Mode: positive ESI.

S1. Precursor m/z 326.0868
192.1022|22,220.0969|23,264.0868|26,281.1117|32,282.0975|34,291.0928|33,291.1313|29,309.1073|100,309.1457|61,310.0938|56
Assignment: Precursor loses CO2 to 282.0975. It comes off at 99 s.

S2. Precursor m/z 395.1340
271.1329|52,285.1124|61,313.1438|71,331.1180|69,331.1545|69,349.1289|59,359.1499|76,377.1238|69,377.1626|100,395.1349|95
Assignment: Ion C19H23O9+, likely [M+H]+ of C19H22O9; structure open. It comes off at 271 s.
Fragment ions: m/z 271.1329 C17H19O3+ loss of C2H4O6; m/z 285.1124 C17H17O4+ loss of C2H6O5; m/z 331.1180 C18H19O6+ loss of CH2O2 + H2O; m/z 349.1289 C18H21O7+ loss of CH2O2; m/z 377.1238 C19H21O8+ loss of H2O; m/z 395.1349 precursor

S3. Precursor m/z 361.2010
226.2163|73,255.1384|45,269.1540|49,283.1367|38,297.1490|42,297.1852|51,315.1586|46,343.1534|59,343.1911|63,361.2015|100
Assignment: Composition C21H29O5+; not identified further. It comes off at 488 s.
Fragment ions: m/z 255.1384 C17H19O2+ loss of C4H10O3; m/z 269.1540 C18H21O2+ loss of C3H8O3; m/z 297.1490 C19H21O3+ loss of C2H8O2; m/z 297.1852 C20H25O2+ loss of CH2O2 + H2O; m/z 343.1911 C21H27O4+ loss of H2O; m/z 361.2015 precursor

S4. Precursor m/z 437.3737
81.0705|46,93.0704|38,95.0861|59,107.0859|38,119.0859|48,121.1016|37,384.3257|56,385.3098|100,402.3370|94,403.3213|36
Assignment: Precursor loses H2O + NH3 to 402.3370. Low-mass fragments fit 121.1016 C9H13+, 119.0859 C9H11+, 107.0859 C8H11+, 95.0861 C7H11+, 93.0704 C7H9+, 81.0705 C6H9+. It comes off at 618 s.

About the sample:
Source given for the study: environmental samples
Mass spectrometer: Q Exactive
Preparation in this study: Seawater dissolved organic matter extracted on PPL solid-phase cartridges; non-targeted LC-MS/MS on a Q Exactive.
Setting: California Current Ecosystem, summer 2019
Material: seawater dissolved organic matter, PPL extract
Extract: PPL solid-phase extraction
Title: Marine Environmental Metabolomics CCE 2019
